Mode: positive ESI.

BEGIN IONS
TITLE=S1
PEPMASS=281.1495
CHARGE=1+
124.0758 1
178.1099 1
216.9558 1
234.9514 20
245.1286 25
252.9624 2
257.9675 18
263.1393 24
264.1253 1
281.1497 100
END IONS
The ion is C14H21N2O4+. A better scan would help confirm this. Retention time: 2.5 min.
Annotated peaks: 281.1497 C14H21N2O4+ precursor | 263.1393 C14H19N2O3+ (H2O lost) | 245.1286 C14H17N2O2+ (2 H2O lost)

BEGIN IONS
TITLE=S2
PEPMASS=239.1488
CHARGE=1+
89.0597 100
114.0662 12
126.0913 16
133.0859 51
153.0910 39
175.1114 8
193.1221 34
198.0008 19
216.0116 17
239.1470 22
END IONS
Tentatively pentaethylene glycol, OCCOCCOCCOCCOCCO or a related isomer (C10H22O6, [M+H]+). Retention time: 2.3 min.
Annotated peaks: 239.1470 C10H23O6+ precursor | 153.0910 C9H13O2+ (CH10O4 lost) | 133.0859 C6H13O3+ | 89.0597 C4H9O2+
Ranked candidates for C10H22O6 [M+H]+: pentaethylene glycol, OCCOCCOCCOCCOCCO: 0.21 | other: 0.79

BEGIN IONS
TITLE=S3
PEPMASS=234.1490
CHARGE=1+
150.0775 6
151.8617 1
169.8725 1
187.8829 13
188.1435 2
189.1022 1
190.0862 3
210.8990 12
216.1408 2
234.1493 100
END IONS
The ion is C14H20NO2+. A better scan would help confirm this. Retention time: 3.3 min.

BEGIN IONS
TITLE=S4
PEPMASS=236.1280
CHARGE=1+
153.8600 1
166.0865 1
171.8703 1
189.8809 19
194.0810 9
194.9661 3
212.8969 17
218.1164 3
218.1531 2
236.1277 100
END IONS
Best ion formula, uncertain: C13H18NO3+. Retention time: 3.3 min.

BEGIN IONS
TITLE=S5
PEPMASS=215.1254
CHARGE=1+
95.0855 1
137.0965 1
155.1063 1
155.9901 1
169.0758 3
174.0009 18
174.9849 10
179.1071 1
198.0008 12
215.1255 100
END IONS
The ion is C9H20NaO4+. This ion alone may not settle the call. Retention time: 3.2 min.

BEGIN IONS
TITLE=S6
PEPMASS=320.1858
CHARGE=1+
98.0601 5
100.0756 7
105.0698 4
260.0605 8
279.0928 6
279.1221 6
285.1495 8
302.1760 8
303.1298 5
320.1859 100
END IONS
Best ion formula, uncertain: C18H26NO4+. Retention time: 3.6 min.

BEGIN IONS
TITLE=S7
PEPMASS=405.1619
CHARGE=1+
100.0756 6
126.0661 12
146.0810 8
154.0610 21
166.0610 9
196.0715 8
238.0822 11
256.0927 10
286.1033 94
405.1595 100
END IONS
Small ions: 154.0610 C6H8N3O2+, 146.0810 C6H12NO3+, 126.0661 C5H8N3O+, 100.0756 C5H10NO+. Formula candidates: C15H25N4O9+, score 0.23. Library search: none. Retention time: 3.0 min.

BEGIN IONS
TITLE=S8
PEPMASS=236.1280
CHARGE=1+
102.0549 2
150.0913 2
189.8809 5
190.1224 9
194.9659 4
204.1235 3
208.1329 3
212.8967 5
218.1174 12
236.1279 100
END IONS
C13H18NO3+; most likely C13H17NO3 as [M+H]+. No structure assigned. Retention time: 2.4 min.
Annotated peaks: 236.1279 C13H18NO3+ precursor | 218.1174 C13H16NO2+ (H2O lost) | 208.1329 C12H18NO2+ (CO lost) | 190.1224 C12H16NO+ (CH2O2 lost) | 150.0913 C9H12NO+ (C4H6O2 lost) | 102.0549 C4H8NO2+
Ranked candidates for C13H17NO3 [M+H]+: Virosine B, O=C1C=C2CC3C(O)CC2(O1)C1CCCCN31: 0.26 | Cc1cc(N(C)C)c(O)c2c1CC(C)OC2=O: 0.05 | O=C1C=C2CC(O)C3CC2(O1)C1CCCCN31: 0.05 | other: 0.64

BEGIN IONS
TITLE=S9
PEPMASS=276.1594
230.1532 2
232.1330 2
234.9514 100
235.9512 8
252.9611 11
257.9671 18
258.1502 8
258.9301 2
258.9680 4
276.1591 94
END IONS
The ion is C16H22NO3+. A better scan would help confirm this. Much of the strong signal is not assigned to this ion. Retention time: 2.7 min.

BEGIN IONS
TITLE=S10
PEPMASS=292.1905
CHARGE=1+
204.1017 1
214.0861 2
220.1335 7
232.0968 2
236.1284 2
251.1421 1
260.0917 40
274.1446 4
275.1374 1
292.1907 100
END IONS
C17H26NO3+; most likely C17H25NO3 as [M+H]+. No structure assigned. Retention time: 2.9 min.

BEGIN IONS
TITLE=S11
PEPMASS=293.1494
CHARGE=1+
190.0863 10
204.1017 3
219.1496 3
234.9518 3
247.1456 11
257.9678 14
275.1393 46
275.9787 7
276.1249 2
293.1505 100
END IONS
C15H21N2O4+; most likely C15H20N2O4 as [M+H]+. No structure assigned. Retention time: 2.0 min.
Annotated peaks: 293.1505 C15H21N2O4+ precursor | 275.1393 C15H19N2O3+ (H2O lost) | 219.1496 C13H19N2O+ (C2H2O3 lost) | 204.1017 C12H14NO2+ (C3H7NO2 lost) | 190.0863 C11H12NO2+

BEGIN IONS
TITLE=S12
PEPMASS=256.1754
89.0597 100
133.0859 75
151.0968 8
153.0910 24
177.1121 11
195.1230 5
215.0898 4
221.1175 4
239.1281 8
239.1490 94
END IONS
[M+NH4]+ of C10H22O6, probably pentaethylene glycol, OCCOCCOCCOCCOCCO. Likely class: Organooxygen compounds. Retention time: 2.3 min.
Annotated peaks: 239.1490 C10H23O6+ (NH3 lost) | 195.1230 C8H19O5+ (piece *OCCOCCOCCOCCO) | 177.1121 C8H17O4+ (piece *CCOCCOCCOCCO) | 153.0910 C9H13O2+ | 151.0968 C6H15O4+ (piece *OCCOCCOCCO) | 133.0859 C6H13O3+ (piece *CCOCCOCCO) | 89.0597 C4H9O2+ (piece *CCOCCO)
Ranked candidates for C10H22O6 [M+NH4]+: pentaethylene glycol, OCCOCCOCCOCCOCCO: 0.90 | other: 0.10

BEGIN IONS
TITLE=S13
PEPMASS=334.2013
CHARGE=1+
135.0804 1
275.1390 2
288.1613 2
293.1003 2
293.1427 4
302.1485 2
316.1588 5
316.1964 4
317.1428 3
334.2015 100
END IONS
Best ion formula, uncertain: C19H28NO4+. Retention time: 3.4 min.

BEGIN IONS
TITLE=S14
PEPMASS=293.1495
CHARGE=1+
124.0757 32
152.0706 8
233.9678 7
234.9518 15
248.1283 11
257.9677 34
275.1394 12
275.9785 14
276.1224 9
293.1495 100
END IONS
Best ion formula, uncertain: C15H21N2O4+. Retention time: 3.8 min.
Annotated peaks: 293.1495 C15H21N2O4+ precursor | 276.1224 C15H18NO4+ (NH3 lost) | 275.1394 C15H19N2O3+ (H2O lost) | 248.1283 C14H18NO3+ (CH3NO lost) | 152.0706 C8H10NO2+ | 124.0757 C7H10NO+

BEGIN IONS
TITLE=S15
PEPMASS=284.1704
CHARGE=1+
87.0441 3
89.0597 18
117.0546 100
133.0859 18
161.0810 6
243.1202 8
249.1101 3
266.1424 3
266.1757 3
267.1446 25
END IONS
[M+NH4]+ of C11H22O7; best candidate, uncertain: COC(=O)COCCOCCOCCOCCO. Likely class: Carboxylic acids and derivatives. Retention time: 3.1 min.
Annotated peaks: 267.1446 C11H23O7+ (NH3 lost) | 133.0859 C6H13O3+ | 117.0546 C5H9O3+ | 89.0597 C4H9O2+
Ranked candidates for C11H22O7 [M+NH4]+: COC(=O)COCCOCCOCCOCCO: 0.69 | other: 0.31

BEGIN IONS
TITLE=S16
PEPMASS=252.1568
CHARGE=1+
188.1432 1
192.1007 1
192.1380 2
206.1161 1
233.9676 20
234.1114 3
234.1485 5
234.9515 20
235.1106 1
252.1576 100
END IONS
The ion is C12H23NNaO3+. This ion alone may not settle the call. Retention time: 2.4 min.

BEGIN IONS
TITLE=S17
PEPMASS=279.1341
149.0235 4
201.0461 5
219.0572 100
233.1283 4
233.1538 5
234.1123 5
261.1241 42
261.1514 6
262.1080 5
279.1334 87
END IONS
The ion is C14H19N2O4+. A better scan would help confirm this. Retention time: 3.3 min.

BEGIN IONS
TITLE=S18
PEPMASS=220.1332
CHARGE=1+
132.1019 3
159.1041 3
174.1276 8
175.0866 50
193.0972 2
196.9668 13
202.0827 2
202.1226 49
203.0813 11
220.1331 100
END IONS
C13H18NO2+; most likely C13H17NO2 as [M+H]+. No structure assigned. Retention time: 2.6 min.

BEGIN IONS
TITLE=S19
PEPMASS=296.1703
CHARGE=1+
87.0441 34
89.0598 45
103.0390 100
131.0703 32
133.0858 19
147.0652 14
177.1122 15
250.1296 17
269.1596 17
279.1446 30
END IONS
[M+NH4]+ of C12H22O7; best candidate, uncertain: 1,4,7,10,13,16-hexaoxacyclooctadecan-2-one, O=C1COCCOCCOCCOCCOCCO1. Retention time: 3.4 min.
Annotated peaks: 279.1446 C12H23O7+ (NH3 lost) | 269.1596 C11H25O7+ (HCN lost) | 177.1122 C8H17O4+ | 147.0652 C6H11O4+ | 133.0858 C6H13O3+ | 131.0703 C6H11O3+ | 103.0390 C4H7O3+ | 89.0598 C4H9O2+ | 87.0441 C4H7O2+
Ranked candidates for C12H22O7 [M+NH4]+: 1,4,7,10,13,16-hexaoxacyclooctadecan-2-one, O=C1COCCOCCOCCOCCOCCO1: 0.65 | other: 0.35

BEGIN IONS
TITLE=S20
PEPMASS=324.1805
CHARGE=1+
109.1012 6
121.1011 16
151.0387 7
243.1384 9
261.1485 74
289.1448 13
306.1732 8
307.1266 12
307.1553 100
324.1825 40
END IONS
C17H26NO5+; most likely C17H22O5 as [M+NH4]+. No structure assigned. Retention time: 2.9 min.

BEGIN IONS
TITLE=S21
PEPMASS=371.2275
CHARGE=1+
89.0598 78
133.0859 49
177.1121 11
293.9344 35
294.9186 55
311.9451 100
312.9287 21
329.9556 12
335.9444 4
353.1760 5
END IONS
Best ion formula, uncertain: C16H35O9+. Much of the strong signal is not assigned to this ion. Retention time: 3.4 min.

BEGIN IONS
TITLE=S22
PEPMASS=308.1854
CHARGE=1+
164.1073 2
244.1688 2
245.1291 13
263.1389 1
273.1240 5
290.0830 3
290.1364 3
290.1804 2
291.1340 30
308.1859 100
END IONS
Best ion formula, uncertain: C17H26NO4+. Retention time: 2.5 min.

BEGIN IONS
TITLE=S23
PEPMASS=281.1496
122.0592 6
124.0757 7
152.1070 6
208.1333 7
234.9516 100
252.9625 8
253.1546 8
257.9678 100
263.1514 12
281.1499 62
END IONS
The ion is C14H21N2O4+. A better scan would help confirm this. Much of the strong signal is not assigned to this ion. Retention time: 3.6 min.

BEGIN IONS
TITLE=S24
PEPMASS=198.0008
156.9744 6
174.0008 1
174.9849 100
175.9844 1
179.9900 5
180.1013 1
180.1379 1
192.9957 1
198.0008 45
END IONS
Likely metal adduct ion. Retention time: 2.0 min.

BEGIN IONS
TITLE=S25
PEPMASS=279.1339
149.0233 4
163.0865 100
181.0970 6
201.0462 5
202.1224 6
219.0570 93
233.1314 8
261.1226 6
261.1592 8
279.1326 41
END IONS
Best ion formula, uncertain: C14H19N2O4+. Retention time: 3.0 min.
Annotated peaks: 279.1326 C14H19N2O4+ precursor | 261.1226 C14H17N2O3+ (H2O lost) | 202.1224 C13H16NO+ (CH3NO3 lost) | 181.0970 C9H13N2O2+ (C5H6O2 lost) | 163.0865 C9H11N2O+

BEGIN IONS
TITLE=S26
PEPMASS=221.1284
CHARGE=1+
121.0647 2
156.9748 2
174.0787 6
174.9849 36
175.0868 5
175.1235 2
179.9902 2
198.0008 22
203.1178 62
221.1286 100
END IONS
C12H17N2O2+; most likely C12H16N2O2 as [M+H]+. No structure assigned. Retention time: 2.2 min.
Annotated peaks: 221.1286 C12H17N2O2+ precursor | 203.1178 C12H15N2O+ (H2O lost) | 175.0868 C10H11N2O+ (C2H6O lost)

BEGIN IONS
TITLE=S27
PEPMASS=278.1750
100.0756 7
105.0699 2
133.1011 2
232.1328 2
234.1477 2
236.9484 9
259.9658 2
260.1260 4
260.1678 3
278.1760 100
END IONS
Best ion formula, uncertain: C16H24NO3+. Retention time: 2.8 min.

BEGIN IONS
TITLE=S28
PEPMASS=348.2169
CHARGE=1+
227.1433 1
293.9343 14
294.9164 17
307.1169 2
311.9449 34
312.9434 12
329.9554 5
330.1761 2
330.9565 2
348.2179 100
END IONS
Best ion formula, uncertain: C20H30NO4+. This ion alone may not settle the call. Retention time: 3.8 min.

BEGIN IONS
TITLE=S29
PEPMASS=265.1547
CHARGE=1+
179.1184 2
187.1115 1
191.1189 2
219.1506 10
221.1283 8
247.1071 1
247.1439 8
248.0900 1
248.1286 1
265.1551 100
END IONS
The ion is C14H21N2O3+. Retention time: 2.4 min.
Annotated peaks: 265.1551 C14H21N2O3+ precursor | 248.1286 C14H18NO3+ (NH3 lost) | 247.1439 C14H19N2O2+ (H2O lost) | 221.1283 C12H17N2O2+ (C2H4O lost) | 187.1115 C13H15O+ (CH6N2O2 lost) | 179.1184 C10H15N2O+ (C4H6O2 lost)

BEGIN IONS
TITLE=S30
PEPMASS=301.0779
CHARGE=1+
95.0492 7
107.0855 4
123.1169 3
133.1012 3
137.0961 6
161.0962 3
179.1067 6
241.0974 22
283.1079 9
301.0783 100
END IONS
Small ions: 137.0961 C9H13O+, 107.0855 C8H11+, 95.0492 C6H7O+. No formula scored well. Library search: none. Retention time: 3.5 min.

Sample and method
Source given for the study: environmental samples
Acquired on: Q Exactive
Extract: solid phase extraction (PPL), methanol
Method: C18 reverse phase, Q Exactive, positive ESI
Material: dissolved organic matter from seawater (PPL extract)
Dataset: Lab ETNP 2017 and 2018
